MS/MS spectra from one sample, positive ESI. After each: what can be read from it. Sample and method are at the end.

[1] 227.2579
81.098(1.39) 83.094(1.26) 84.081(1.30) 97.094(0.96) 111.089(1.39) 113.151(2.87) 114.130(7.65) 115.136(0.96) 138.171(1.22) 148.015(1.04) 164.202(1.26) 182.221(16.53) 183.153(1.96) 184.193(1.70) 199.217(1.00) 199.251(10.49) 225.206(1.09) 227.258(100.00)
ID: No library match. Formula: undetermined. It comes off at 2.8 min.

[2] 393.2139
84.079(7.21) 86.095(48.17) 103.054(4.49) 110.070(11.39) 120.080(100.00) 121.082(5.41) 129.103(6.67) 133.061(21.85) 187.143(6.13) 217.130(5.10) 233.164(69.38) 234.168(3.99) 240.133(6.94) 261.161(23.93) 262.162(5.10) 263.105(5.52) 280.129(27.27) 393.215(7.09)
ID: Tentatively Leu-Phe-Asn, CC(C)CC(N)C(=O)NC(Cc1ccccc1)C(=O)NC(CC(N)=O)C(=O)O or a related isomer (C19H28N4O5, [M+H]+). Class: Polypeptides. Estimated probability 0.52. It comes off at 2.0 min.
Peaks: 84.079: C5H10N+; 86.095: C5H12N+; 103.054: C8H7+; 110.070: C5H8N3+; 120.080: C8H10N+; 129.103: C6H13N2O+; 133.061: C4H9N2O3+; 187.143: C9H19N2O2+; 217.130: C8H17N4O3+; 233.164: C14H21N2O+; 240.133: C11H18N3O3+; 261.161: C15H21N2O2+; 280.129: C13H18N3O4+; 393.215: precursor
Chance of each structure for C19H28N4O5 [M+H]+: 0.07 Leu-Phe-Asn, CC(C)CC(N)C(=O)NC(Cc1ccccc1)C(=O)NC(CC(N)=O)C(=O)O; 0.04 Ile-Phe-Asn, CCC(C)C(N)C(=O)NC(Cc1ccccc1)C(=O)NC(CC(N)=O)C(=O)O; 0.89 not listed

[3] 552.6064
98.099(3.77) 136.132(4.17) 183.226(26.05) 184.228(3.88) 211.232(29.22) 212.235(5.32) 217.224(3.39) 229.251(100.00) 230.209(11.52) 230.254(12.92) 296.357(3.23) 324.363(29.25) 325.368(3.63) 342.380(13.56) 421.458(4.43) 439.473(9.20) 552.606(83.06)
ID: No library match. Candidate ion formulas, none certain: C37H78NO+ (score 0.31, explains 37%). It comes off at 2.8 min.

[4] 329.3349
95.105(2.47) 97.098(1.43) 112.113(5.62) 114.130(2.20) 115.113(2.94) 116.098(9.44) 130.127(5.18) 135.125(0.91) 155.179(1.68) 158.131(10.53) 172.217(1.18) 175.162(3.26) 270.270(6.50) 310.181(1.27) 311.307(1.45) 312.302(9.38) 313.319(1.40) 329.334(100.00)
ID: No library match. Formula: undetermined. Low-mass fragments fit 115.113 C7H15O+, 112.113 C7H14N+. It comes off at 3.0 min.

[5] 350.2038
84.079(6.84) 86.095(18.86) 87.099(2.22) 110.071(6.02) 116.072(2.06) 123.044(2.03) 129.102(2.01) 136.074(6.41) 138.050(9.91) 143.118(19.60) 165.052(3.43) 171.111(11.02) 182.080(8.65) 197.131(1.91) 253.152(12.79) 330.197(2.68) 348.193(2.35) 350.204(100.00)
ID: Ion formula probably C16H29N3NaO4+. This scan alone may not settle the call. Estimated probability 0.74. It comes off at 1.5 min.
Peaks: 86.095: C5H12N+; 110.071: C5H8N3+; 116.072: C5H10NO2+; 123.044: C7H7O2+; 129.102: C6H13N2O+; 143.118: C7H15N2O+; 165.052: C7H10NaO3+; 350.204: precursor
Chance of each structure for C16H29N3O4 [M+Na]+: 0.05 Ile-Val-Pro, CCC(C)C(N)C(=O)NC(C(=O)N1CCCC1C(=O)O)C(C)C; 0.05 Val-Leu-Pro, CC(C)CC(NC(=O)C(N)C(C)C)C(=O)N1CCCC1C(=O)O; 0.05 Leu-Val-Pro, CC(C)CC(N)C(=O)NC(C(=O)N1CCCC1C(=O)O)C(C)C; 0.04 Val-Ile-Pro, CCC(C)C(NC(=O)C(N)C(C)C)C(=O)N1CCCC1C(=O)O; 0.81 not listed

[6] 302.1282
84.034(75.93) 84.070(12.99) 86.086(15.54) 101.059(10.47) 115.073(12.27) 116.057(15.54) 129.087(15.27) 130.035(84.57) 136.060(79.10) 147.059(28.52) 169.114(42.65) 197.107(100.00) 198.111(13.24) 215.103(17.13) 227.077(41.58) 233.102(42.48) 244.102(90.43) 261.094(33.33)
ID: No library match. Formula: undetermined. It comes off at 2.2 min.

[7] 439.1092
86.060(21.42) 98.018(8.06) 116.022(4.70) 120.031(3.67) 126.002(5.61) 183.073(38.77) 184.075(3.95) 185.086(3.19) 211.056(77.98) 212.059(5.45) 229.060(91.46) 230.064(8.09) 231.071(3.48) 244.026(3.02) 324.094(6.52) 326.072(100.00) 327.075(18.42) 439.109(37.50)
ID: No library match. Candidate ion formulas, none certain: C17H19N4O10+ (score 0.09, explains 96%). Low-mass fragments fit 86.060 C4H8NO+. It comes off at 2.5 min.

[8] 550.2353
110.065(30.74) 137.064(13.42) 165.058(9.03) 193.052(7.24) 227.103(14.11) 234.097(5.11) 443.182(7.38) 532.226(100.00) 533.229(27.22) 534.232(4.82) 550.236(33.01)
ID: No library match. Candidate ion formulas, none certain: C27H34F2N3O7+ (score 0.11, explains 93%). Mass differences fit H2O to 532.226. It comes off at 2.1 min.

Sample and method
Organism or sample type: Klebsiella pneumoniae
Mass spectrometer: maXis 4G
Material: culture supernatant
Extract: solid-phase extraction, methanol eluate
Medium: tryptic soy broth
Dataset: AMG Bloom Attack
